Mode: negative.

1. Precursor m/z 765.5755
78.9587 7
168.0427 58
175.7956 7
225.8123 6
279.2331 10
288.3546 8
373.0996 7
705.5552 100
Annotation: Probably SM 34:0;O3, C39H81N2O7P, as [M+HCOO]-. Observed at 10.9 min. CE 30.
Peaks:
- 78.9587 = O3P-
- 168.0427 = C4H11NO4P-
- 279.2331 = C18H31O2-
- 705.5552 = C38H78N2O7P-

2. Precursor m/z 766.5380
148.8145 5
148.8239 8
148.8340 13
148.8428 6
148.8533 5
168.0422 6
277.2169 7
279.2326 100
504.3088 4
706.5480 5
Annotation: Ion formula C43H77NO8P-; adduct and structure open. Likely class: Glycerophospholipids. A better scan would help confirm this. Observed at 10.7 min. CE 30.
Peaks:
- 168.0422 = C4H11NO4P-
- 277.2169 = C18H29O2-
- 279.2326 = C18H31O2-

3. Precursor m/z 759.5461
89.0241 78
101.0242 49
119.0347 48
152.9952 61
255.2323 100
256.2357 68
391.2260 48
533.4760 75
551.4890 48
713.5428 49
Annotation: Ion formula C41H76NO11-; adduct and structure open. What was isolated is the M+1 isotope of that ion. Observed at 10.2 min. CE 30.

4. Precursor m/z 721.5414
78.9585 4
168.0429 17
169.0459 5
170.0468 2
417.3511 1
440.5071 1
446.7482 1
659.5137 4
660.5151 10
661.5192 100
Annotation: Formula candidates: C38H79N2O6P2- (score 0.17, explains 82%). Losses from the precursor: C2H4O2 to 661.5192. Observed at 9.9 min. CE 30.

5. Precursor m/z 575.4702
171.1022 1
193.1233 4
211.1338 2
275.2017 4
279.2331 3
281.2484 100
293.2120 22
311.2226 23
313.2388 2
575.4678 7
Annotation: Tentative composition C36H63O5-. Likely class: Fatty Acyls. Observed at 10.5 min. CE 30.
Peaks:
- 281.2484 = C18H33O2-
- 293.2120 = C18H29O3-
- 311.2226 = C18H31O4-
- 575.4678 = C36H63O5- precursor

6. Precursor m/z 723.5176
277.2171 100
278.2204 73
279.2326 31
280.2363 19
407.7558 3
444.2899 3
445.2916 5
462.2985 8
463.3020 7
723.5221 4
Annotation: [M-H]- of PE O-36:5, C41H74NO7P. What was isolated is the M+1 isotope of that ion. Observed at 10.9 min. CE 30.

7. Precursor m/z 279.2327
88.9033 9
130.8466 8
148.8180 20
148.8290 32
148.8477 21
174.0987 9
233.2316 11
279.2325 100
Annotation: Ion formula C18H31O2-; adduct and structure open. Possibly formed in the source. Observed at 9.3 min. CE 30.

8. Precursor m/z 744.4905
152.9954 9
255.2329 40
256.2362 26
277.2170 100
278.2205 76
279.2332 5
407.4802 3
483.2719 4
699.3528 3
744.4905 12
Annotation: Tentative composition C40H72O10P-. Observed at 9.6 min. CE 30.

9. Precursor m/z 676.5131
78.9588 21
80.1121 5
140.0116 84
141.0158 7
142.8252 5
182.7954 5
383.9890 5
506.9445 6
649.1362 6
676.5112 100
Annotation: A weak lead: PE-Cer 34:1;O3, C36H73N2O7P, [M-H]-. What was isolated is the M+1 isotope of that ion. Observed at 10.5 min. CE 30.

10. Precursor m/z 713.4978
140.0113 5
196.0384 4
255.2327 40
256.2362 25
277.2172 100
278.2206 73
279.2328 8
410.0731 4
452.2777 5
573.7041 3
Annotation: Probably PE 34:3, C39H72NO8P, as [M-H]-. What was isolated is the M+1 isotope of that ion. Observed at 11.0 min. CE 30.

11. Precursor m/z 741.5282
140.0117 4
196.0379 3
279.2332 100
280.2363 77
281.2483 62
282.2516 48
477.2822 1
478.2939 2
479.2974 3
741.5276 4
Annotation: [M-H]- of PE 36:3, C41H76NO8P. What was isolated is the M+1 isotope of that ion. Observed at 10.9 min. CE 30.

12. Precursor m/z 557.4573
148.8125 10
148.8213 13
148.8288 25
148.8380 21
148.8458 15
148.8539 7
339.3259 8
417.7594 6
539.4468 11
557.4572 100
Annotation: Ion formula C36H61O4-; adduct and structure open. Another ion of the same compound would help confirm this. Observed at 9.6 min. CE 30.

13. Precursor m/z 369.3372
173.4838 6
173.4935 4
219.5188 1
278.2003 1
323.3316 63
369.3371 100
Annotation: Ion formula C23H45O3-; adduct and structure open. Likely class: Fatty Acyls. A better scan would help confirm this. Observed at 10.2 min. CE 30.
Peaks:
- 323.3316 = C22H43O-
- 369.3371 = C23H45O3- precursor

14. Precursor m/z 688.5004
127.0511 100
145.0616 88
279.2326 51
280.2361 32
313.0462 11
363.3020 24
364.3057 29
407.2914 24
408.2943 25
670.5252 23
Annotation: No confident match or formula. The spectrum may be mixed. Observed at 9.5 min. CE 30.

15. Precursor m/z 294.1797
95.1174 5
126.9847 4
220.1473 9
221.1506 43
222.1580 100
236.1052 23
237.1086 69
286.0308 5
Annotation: Ion formula C17H25O4-; adduct and structure open. What was isolated is the M+1 isotope of that ion. Observed at 10.7 min. CE 30.

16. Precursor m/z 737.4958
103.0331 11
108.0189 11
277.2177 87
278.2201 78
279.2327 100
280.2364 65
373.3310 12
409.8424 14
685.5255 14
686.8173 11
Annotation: Ion formula C41H71NO8P-; adduct and structure open. What was isolated is the M+1 isotope of that ion. Observed at 10.5 min. CE 30.

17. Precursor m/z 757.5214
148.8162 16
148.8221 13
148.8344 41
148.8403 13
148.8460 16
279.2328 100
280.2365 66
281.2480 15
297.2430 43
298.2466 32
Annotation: Tentative composition C41H75NO9P-. What was isolated is the M+1 isotope of that ion. Observed at 9.3 min. CE 30.

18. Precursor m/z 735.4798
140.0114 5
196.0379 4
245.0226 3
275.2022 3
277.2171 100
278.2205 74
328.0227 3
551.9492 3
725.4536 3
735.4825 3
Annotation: Probably PE 36:6, C41H70NO8P, as [M-H]-. What was isolated is the M+1 isotope of that ion. Observed at 9.3 min. CE 30.

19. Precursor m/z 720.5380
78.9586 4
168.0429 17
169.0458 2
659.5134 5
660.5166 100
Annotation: Ion formula C38H76N2O8P-; adduct and structure open. What was isolated is the M+1 isotope of that ion. Observed at 10.2 min. CE 30.

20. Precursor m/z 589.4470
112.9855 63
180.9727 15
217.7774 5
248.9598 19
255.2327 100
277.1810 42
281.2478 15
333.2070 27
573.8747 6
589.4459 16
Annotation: Tentative composition C36H61O6-. A better scan would help confirm this. The spectrum may be mixed. Observed at 9.8 min. CE 30.
Peaks:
- 255.2327 = C16H31O2-
- 277.1810 = C17H25O3-
- 281.2478 = C18H33O2-
- 333.2070 = C20H29O4-
- 589.4459 = C36H61O6- precursor

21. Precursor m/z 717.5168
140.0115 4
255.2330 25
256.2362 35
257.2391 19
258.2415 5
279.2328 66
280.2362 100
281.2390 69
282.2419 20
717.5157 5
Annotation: Tentative composition C38H74N2O8P-. Another ion of the same compound would help confirm this. Observed at 10.9 min. CE 30.
Peaks:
- 140.0115 = C2H7NO4P-
- 255.2330 = C16H31O2-
- 279.2328 = C18H31O2-
- 717.5157 = C38H74N2O8P- precursor

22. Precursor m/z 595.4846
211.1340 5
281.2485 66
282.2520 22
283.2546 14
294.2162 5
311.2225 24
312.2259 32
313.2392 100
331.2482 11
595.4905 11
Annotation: Tentative composition C36H65O6-. What was isolated is the M+2 isotope of that ion. The spectrum may be mixed. Observed at 9.2 min. CE 30.

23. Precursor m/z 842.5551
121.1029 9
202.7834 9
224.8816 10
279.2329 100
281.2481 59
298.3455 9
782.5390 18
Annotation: A weak lead: PC 36:4;O, C44H80NO9P, [M+HCOO]-. Observed at 10.9 min. CE 30.
Peaks:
- 121.1029 = C9H13-
- 279.2329 = C18H31O2-
- 281.2481 = C18H33O2-

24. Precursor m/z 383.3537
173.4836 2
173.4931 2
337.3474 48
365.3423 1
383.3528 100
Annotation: Ion formula C24H47O3-; adduct and structure open. Likely class: Fatty Acyls. Observed at 10.7 min. CE 30.
Peaks:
- 337.3474 = C23H45O-
- 383.3528 = C24H47O3- precursor

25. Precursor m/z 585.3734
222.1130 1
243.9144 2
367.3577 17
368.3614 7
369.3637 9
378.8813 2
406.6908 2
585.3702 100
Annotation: Tentative composition C32H55O7S-. What was isolated is the M+2 isotope of that ion. Observed at 9.8 min. CE 30.

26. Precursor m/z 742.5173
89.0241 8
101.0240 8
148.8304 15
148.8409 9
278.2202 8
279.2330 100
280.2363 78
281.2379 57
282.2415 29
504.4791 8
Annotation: No annotation. Observed at 10.4 min. CE 30.

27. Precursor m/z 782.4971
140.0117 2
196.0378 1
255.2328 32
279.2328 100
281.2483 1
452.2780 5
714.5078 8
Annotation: Probably PE 36:5, C41H72NO8P, as [M+HCOO]-. Another ion of the same compound would help confirm this. Observed at 10.9 min. CE 30.
Peaks:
- 255.2328 = C16H31O2-
- 279.2328 = C18H31O2-
- 452.2780 = C21H43NO7P-

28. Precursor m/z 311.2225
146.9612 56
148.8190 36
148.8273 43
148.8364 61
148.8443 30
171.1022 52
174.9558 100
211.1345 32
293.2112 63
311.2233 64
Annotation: Tentative composition C18H31O4-. Possibly formed in the source. Much of the strong signal is not assigned to this ion. Observed at 9.5 min. CE 30.

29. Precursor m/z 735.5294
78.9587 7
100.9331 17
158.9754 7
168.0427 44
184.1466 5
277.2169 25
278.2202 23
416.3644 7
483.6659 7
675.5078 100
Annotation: Tentative composition C38H76N2O9P-. Observed at 9.6 min. CE 30.
Peaks:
- 78.9587 = O3P-
- 168.0427 = C4H11NO4P-
- 277.2169 = C18H29O2-
- 675.5078 = C36H72N2O7P-

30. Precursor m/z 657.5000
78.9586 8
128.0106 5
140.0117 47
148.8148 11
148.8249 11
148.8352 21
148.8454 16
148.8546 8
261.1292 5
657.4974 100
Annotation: Tentative composition C36H70N2O6P-. A better scan would help confirm this. Observed at 10.9 min. CE 30.

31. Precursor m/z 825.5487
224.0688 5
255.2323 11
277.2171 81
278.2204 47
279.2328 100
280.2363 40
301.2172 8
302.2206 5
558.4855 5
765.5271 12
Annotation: [M+HCOO]- of PC 36:5, C44H78NO8P. What was isolated is the M+1 isotope of that ion. The spectrum may be mixed. Observed at 10.5 min. CE 30.

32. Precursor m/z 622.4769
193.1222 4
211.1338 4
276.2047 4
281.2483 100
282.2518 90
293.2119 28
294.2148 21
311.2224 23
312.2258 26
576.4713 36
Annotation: Tentative composition C37H65O7-. What was isolated is the M+1 isotope of that ion. Observed at 10.5 min. CE 30.

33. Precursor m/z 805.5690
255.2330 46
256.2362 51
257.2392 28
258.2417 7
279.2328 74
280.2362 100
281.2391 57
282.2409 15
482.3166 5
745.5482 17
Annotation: Tentative composition C42H82N2O10P-. Another ion of the same compound would help confirm this. Observed at 11.1 min. CE 30.
Peaks:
- 255.2330 = C16H31O2-
- 279.2328 = C18H31O2-
- 745.5482 = C40H78N2O8P-

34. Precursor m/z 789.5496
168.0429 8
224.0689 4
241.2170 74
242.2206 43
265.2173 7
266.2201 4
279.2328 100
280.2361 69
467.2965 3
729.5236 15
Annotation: Tentative composition C42H79NO10P-. Observed at 10.8 min. CE 30.

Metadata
Sample origin: Helicoverpa armigera
MS platform: Thermo Fusion Tribrid Orbitrap
Run details: treatment: artificial diet with rCanPI-7 protease inhibitor; method: negative mode; material: whole larvae; time: early response (0.5-6 h); medium: artificial diet; sample source: Early
Data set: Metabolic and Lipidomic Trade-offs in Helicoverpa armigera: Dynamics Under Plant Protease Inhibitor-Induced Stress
